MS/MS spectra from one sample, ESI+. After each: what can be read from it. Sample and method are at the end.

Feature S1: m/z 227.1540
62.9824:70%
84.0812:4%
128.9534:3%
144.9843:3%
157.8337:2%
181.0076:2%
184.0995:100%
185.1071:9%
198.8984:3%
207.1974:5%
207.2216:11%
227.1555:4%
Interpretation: Tentatively N-Isopropyl-N-phenyl-p-phenylenediamine, CC(C)Nc1ccc(Nc2ccccc2)cc1 (C15H18N2, [M+H]+). Confidence 0.62. It comes off at 7.5 min.
Structure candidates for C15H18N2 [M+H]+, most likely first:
  N-Isopropyl-N-phenyl-p-phenylenediamine, CC(C)Nc1ccc(Nc2ccccc2)cc1: 62%
  something else: 38%

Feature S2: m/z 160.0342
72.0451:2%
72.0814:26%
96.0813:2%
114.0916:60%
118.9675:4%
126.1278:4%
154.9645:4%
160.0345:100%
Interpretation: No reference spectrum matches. No formula scored well. It comes off at 7.3 min.

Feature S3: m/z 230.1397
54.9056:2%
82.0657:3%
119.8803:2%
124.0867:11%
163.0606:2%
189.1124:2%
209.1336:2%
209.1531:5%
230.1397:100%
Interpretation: The ion is C12H16N5+. A better scan would help confirm this. Confidence 0.98. It comes off at 8.2 min.

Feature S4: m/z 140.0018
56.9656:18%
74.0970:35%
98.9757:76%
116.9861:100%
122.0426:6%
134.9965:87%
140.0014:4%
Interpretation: Reads as inorganic or metal-containing ion. Confidence 0.80. It comes off at 10.1 min.

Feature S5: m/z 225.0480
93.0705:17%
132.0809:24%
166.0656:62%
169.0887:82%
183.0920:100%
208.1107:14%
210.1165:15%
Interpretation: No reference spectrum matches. No formula scored well. It comes off at 10.4 min.

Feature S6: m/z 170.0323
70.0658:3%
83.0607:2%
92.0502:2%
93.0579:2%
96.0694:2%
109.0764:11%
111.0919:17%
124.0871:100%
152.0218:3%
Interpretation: Tentative composition C4H9KN3O2+. Another ion of the same compound would help confirm this. Much of the strong signal is not assigned to this ion. It comes off at 8.3 min.

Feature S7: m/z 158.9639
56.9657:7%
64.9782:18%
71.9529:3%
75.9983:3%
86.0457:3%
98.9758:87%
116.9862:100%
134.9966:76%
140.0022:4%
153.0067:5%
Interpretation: Reads as inorganic or metal-containing ion. Confidence 0.80. It comes off at 7.1 min.

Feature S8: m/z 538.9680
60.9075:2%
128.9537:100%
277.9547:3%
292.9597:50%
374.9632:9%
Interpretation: Reads as inorganic or metal-containing ion. Confidence 0.80. It comes off at 8.0 min.

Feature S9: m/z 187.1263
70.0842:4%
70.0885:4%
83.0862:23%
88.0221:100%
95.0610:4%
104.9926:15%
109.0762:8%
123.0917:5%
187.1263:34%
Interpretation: Tentatively 3-cyclohexyl-1,1-dimethylthiourea, CN(C)C(=S)NC1CCCCC1 or a related isomer (C9H18N2S, [M+H]+). Confidence 0.51. It comes off at 8.8 min.
Structure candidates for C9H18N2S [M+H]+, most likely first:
  3-cyclohexyl-1,1-dimethylthiourea, CN(C)C(=S)NC1CCCCC1: 43%
  something else: 57%

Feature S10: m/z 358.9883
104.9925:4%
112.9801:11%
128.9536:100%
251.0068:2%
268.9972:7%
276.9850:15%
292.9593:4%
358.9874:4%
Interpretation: Reads as inorganic or metal-containing ion. Confidence 0.65. It comes off at 8.0 min.

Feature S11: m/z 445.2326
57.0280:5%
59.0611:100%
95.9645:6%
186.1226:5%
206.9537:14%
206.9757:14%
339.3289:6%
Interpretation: Tentative composition C24H33N2O6+. Confidence 0.50. It comes off at 5.6 min.

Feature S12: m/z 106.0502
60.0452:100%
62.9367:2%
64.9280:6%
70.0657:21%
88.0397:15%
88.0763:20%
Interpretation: Likely SERINE, NC(CO)C(=O)O (C3H7NO3, [M+H]+). Confidence 0.85. It comes off at 9.1 min.
Structure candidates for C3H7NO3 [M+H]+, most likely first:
  SERINE, NC(CO)C(=O)O: 85%
  something else: 15%

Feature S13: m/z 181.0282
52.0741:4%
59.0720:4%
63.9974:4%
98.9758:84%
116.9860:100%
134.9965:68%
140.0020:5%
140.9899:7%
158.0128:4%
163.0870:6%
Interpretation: Probably not a sample metabolite as such: calcium adduct ion, CaC6H9N2O2+. Confidence 0.89. It comes off at 8.2 min.

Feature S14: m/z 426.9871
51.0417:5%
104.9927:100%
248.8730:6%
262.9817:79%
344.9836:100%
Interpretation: Reads as inorganic or metal-containing ion. Confidence 0.80. It comes off at 7.1 min.

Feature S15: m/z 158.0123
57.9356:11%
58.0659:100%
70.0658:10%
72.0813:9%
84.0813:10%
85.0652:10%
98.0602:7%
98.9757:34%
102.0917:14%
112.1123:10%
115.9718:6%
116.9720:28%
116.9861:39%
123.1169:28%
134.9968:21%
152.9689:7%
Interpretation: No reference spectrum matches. No formula scored well. It comes off at 8.6 min.

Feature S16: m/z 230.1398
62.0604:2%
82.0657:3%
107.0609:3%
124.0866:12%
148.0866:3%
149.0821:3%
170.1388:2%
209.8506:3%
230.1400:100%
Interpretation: Tentative composition C12H16N5+. Confidence 0.62. It comes off at 10.1 min.

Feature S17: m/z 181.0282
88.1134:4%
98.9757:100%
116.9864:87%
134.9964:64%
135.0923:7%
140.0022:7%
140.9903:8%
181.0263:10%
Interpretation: Probably not a sample metabolite as such: calcium adduct ion, CaC6H9N2O2+. Confidence 0.89. It comes off at 8.7 min.

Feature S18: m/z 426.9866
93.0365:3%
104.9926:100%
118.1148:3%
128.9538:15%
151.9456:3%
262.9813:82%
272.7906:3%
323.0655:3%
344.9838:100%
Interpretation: Reads as inorganic or metal-containing ion. Confidence 0.80. It comes off at 7.9 min.

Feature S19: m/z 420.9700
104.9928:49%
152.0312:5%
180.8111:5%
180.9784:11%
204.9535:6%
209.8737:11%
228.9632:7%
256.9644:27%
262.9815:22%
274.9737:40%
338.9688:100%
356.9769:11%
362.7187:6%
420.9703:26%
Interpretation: Reads as inorganic or metal-containing ion. Confidence 0.80. It comes off at 7.1 min.

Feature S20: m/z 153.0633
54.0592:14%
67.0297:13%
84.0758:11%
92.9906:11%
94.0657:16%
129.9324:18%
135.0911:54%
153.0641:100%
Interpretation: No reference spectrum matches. No formula scored well. It comes off at 8.8 min.

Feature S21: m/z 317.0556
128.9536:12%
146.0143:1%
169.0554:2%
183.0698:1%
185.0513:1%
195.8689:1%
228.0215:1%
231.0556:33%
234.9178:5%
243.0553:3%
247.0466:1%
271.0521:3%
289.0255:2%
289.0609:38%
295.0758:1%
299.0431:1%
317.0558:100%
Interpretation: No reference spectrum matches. No formula scored well. Precursor loses CO to 289.0609, C3H2O3 to 231.0556. It comes off at 9.7 min.

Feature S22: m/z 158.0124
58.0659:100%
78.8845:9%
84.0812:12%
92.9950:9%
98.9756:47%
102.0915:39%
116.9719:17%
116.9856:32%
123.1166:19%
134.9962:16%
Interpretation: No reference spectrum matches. No formula scored well. It comes off at 8.1 min.

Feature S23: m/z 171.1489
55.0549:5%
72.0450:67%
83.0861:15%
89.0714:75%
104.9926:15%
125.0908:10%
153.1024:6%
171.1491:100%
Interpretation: Ion C9H19N2O+, likely [M+H]+ of C9H18N2O; structure open. Confidence 0.89. It comes off at 8.2 min.
Structure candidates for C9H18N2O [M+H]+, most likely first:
  3-Cyclohexyl-1,1-dimethylurea, CN(C)C(=O)NC1CCCCC1: 27%
  something else: 73%

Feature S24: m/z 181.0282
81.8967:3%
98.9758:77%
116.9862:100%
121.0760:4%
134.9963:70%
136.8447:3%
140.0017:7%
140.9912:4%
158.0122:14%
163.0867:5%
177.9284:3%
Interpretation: Probably not a sample metabolite as such: calcium adduct ion, CaC6H9N2O2+. Confidence 0.89. It comes off at 10.2 min.

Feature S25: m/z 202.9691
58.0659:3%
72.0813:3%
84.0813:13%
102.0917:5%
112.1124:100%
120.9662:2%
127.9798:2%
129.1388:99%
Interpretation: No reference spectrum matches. No formula scored well. It comes off at 6.8 min.

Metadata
Organism: Homo sapiens
Mass spectrometer: Q-Exactive HF
Time: before training
Treatment: before mindfulness training (control)
Dataset: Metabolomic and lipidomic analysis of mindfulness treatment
